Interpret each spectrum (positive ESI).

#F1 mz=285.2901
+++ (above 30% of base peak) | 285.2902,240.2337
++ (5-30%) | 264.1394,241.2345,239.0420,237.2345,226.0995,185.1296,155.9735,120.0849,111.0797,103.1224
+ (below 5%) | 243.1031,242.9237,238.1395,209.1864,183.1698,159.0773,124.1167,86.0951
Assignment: Ion formula C17H37N2O+; adduct and structure open. This scan alone may not settle the call. RT = 293 s

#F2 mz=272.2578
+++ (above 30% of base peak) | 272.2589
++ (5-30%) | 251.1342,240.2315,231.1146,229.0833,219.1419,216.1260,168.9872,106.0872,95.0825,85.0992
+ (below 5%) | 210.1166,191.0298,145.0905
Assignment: Neutral losses: CH4O to 240.2315. Ion C16H34NO2+, likely [M+H]+ of C16H33NO2; structure open. RT = 293 s

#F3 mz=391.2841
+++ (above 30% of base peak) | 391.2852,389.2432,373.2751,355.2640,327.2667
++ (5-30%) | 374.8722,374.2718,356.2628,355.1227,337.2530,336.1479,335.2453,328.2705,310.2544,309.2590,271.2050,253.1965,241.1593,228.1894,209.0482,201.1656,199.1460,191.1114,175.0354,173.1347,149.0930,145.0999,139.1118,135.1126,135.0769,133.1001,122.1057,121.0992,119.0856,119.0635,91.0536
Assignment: Neutral losses: 2 H2O to 355.2640, 3 H2O to 337.2530, CH2O2 + H2O to 327.2667. Fragments: 373.2751 C24H37O3+, 355.2640 C24H35O2+, 327.2667 C23H35O+. [M+H]+ of C24H38O4; a weak lead is 12-Ketolithocholic acid, CC(CCC(=O)O)C1CCC2C3CCC4CC(O)CCC4(C)C3CC(=O)C12C or something close to it. RT = 293 s.
Structure candidates for C24H38O4 [M+H]+, most likely first: 12-Ketolithocholic acid, CC(CCC(=O)O)C1CCC2C3CCC4CC(O)CCC4(C)C3CC(=O)C12C, p=0.11; 3beta-Hydroxy-11-oxo-5beta-cholan-24-oic Acid, CC(CCC(=O)O)C1CCC2C3CCC4CC(O)CCC4(C)C3C(=O)CC12C, p=0.08; CC(CCC(=O)O)C1CCC2C3CCC4CCCCC4(C)C3C(=O)C(O)C12C, p=0.04; 3a,7k-chenodeoxy-cholic-acid, CC(CCC(=O)O)C1CCC2C3C(=O)CC4CC(O)CCC4(C)C3CCC12C, p=0.04; not listed, p=0.73

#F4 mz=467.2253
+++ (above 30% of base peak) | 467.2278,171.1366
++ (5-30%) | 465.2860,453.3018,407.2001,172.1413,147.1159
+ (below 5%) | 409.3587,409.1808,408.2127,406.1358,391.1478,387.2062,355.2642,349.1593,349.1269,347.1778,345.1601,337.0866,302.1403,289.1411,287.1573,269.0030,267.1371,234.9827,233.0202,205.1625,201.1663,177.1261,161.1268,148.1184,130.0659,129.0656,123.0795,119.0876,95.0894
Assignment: Ion formula probably C22H36NaO9+. This scan alone may not settle the call. RT = 295 s

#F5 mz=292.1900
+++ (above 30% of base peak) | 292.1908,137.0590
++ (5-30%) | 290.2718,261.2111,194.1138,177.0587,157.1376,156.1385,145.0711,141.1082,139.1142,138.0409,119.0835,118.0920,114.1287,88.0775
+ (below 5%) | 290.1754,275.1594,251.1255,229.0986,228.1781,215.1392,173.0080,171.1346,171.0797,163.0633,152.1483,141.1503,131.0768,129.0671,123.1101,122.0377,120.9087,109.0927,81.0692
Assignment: Fragment formulas: 156.1385 C9H18NO+, 137.0590 C8H9O2+. Ion C17H26NO3+, likely [M+H]+ of C17H25NO3; structure open. RT = 295 s.
Structure candidates for C17H25NO3 [M+H]+, most likely first: N-[(4-hydroxy-3-methoxyphenyl)methyl]non-2-enamide, CCCCCCC=CC(=O)NCc1ccc(O)c(OC)c1, p=0.12; N-[(4-hydroxy-3-methoxyphenyl)methyl]non-6-enamide, CCC=CCCCCC(=O)NCc1ccc(O)c(OC)c1, p=0.12; Norcapsaicin, COc1cc(CNC(=O)CCCC=CC(C)C)ccc1O, p=0.09; N-[(4-hydroxy-3-methoxyphenyl)methyl]non-8-enamide, C=CCCCCCCC(=O)NCc1ccc(O)c(OC)c1 (in silico), p=0.04; not listed, p=0.63

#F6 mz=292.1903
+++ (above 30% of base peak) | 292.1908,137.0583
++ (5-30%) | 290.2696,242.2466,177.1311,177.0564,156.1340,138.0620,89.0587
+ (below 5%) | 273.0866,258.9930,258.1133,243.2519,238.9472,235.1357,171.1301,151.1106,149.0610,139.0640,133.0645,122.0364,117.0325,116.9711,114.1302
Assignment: Ion formula probably C17H26NO3+. This scan alone may not settle the call. RT = 296 s

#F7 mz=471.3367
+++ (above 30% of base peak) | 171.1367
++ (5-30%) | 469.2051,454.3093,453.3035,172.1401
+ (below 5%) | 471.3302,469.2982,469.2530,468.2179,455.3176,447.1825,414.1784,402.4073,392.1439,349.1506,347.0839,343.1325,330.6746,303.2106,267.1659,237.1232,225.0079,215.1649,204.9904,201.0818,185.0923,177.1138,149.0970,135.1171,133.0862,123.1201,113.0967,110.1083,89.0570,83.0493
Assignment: Ranked ion formulas (unconfirmed): C24H47N4O3S+ (score 0.15, explains 69%). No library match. RT = 297 s

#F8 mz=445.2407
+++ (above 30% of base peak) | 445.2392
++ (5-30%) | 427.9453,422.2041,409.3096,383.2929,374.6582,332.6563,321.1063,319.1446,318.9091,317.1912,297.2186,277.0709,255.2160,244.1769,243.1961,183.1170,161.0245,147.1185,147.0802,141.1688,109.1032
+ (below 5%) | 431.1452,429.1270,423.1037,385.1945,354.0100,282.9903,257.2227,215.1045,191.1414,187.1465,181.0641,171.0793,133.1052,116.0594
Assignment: Ion formula C20H38NaO9+; adduct and structure open. This scan alone may not settle the call. RT = 298 s

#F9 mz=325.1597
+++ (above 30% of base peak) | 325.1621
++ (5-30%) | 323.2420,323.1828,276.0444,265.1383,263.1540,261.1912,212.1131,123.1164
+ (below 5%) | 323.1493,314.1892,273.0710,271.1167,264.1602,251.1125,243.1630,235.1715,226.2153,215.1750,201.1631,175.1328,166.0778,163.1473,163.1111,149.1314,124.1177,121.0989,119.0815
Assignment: Neutral losses: C2H4O2 to 265.1383. Ion formula probably C15H26NaO6+. This scan alone may not settle the call. RT = 299 s

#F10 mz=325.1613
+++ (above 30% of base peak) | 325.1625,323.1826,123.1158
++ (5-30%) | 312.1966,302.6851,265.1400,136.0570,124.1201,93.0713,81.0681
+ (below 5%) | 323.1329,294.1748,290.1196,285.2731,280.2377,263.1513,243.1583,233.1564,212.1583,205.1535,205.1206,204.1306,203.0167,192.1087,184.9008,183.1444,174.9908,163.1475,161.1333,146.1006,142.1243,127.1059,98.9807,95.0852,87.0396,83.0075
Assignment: Neutral losses: C2H4O2 to 265.1400. Fragments: 265.1400 C13H22NaO4+, 243.1583 C13H23O4+, 163.1475 C12H19+, 123.1158 C9H15+, 95.0852 C7H11+. Ion formula probably C15H26NaO6+. RT = 300 s

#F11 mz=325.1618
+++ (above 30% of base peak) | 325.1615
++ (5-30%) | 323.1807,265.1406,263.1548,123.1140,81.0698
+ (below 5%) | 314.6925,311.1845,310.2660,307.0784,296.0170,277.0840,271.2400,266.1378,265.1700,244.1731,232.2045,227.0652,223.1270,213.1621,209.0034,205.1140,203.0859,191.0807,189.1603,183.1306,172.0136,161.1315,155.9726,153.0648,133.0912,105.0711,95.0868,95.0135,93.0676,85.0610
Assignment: Neutral losses: C2H4O2 to 265.1406. Main product ions: 265.1406 C13H22NaO4+, 161.1315 C12H17+, 95.0135 C5H3O2+, 81.0698 C6H9+. Ion formula probably C15H26NaO6+. RT = 302 s

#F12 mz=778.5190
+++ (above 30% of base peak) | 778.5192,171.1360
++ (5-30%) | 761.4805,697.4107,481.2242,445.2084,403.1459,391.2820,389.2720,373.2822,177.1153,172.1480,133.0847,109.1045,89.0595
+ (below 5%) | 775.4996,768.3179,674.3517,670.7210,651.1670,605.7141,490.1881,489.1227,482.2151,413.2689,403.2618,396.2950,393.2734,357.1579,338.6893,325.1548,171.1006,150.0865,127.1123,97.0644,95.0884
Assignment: Ion formula probably C36H76NO16+. Another ion of the same compound would help confirm this. Much of the strong signal is not assigned to this ion. RT = 303 s

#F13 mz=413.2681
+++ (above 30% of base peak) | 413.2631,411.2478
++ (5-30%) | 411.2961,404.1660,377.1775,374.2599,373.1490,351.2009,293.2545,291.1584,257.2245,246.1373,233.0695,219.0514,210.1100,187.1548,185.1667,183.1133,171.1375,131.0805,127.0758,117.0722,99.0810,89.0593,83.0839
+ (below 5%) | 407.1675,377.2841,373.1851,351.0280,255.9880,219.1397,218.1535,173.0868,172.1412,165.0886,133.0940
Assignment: Ion formula probably C24H38NaO4+. This scan alone may not settle the call. RT = 304 s

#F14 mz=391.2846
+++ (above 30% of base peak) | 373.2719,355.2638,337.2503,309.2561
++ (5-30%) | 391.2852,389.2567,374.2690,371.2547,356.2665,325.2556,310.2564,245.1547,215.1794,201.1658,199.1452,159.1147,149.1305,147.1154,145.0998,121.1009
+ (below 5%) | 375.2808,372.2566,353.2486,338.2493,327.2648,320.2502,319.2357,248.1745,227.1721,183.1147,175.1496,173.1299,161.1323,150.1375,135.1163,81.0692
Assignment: Neutral losses: H2O to 373.2719, 2 H2O to 355.2638. Main product ions: 373.2719 C24H37O3+, 355.2638 C24H35O2+, 337.2503 C24H33O+, 309.2561 C23H33+, 245.1547 C16H21O2+, 215.1794 C16H23+. Tentatively 12-Ketolithocholic acid, CC(CCC(=O)O)C1CCC2C3CCC4CC(O)CCC4(C)C3CC(=O)C12C (C24H38O4, [M+H]+). Class: Steroids and steroid derivatives. RT = 304 s.
Structure candidates for C24H38O4 [M+H]+, most likely first: 12-Ketolithocholic acid, CC(CCC(=O)O)C1CCC2C3CCC4CC(O)CCC4(C)C3CC(=O)C12C, p=0.58; CC(CCC(=O)O)C1CCC2C3CCC4CCCCC4(C)C3C(=O)C(O)C12C, p=0.07; 3beta-Hydroxy-11-oxo-5beta-cholan-24-oic Acid, CC(CCC(=O)O)C1CCC2C3CCC4CC(O)CCC4(C)C3C(=O)CC12C, p=0.04; 3a,7k-chenodeoxy-cholic-acid, CC(CCC(=O)O)C1CCC2C3C(=O)CC4CC(O)CCC4(C)C3CCC12C, p=0.04; 7beta-Hydroxy-12-oxo-5beta-cholan-24-oic Acid, CC(CCC(=O)O)C1CCC2C3C(O)CC4CCCCC4(C)C3CC(=O)C12C, p=0.04; not listed, p=0.23

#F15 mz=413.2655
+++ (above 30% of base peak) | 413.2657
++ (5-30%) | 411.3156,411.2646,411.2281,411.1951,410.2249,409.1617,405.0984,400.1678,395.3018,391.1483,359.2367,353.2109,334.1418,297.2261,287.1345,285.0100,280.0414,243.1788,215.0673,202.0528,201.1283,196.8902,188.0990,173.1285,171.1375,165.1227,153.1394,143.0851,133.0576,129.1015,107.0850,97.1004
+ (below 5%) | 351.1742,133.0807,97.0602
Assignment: Small ions: 165.1227 C6H17N2O3+, 143.0851 C11H11+, 107.0850 C8H11+, 97.1004 C7H13+. No formula scored well. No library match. RT = 304 s

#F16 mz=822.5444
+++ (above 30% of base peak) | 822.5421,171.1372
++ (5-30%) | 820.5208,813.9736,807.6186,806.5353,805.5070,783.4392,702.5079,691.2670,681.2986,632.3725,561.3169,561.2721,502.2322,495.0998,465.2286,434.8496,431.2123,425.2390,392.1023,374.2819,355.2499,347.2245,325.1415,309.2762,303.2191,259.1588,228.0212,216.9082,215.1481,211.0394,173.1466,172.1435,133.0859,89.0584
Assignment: Tentatively CCCCCCCC(=O)OCCOCCOCCOCCOCCOCCOCCOCCOCCOCCOCCOCCOCCOCCOCCO (C38H76O17, [M+NH4]+). Class: Fatty Acyls. This scan alone may not settle the call. RT = 304 s.
Structure candidates for C38H76O17 [M+NH4]+, most likely first: CCCCCCCC(=O)OCCOCCOCCOCCOCCOCCOCCOCCOCCOCCOCCOCCOCCOCCOCCO, p=0.64; CCCCC(CC)C(=O)OCCOCCOCCOCCOCCOCCOCCOCCOCCOCCOCCOCCOCCOCCOCCO, p=0.03; not listed, p=0.33

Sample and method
Species: Homo sapiens
MS platform: maXis
Study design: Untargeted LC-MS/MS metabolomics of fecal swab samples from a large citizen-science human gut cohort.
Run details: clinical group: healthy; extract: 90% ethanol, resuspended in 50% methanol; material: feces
Title: AmericanGut3K dataset
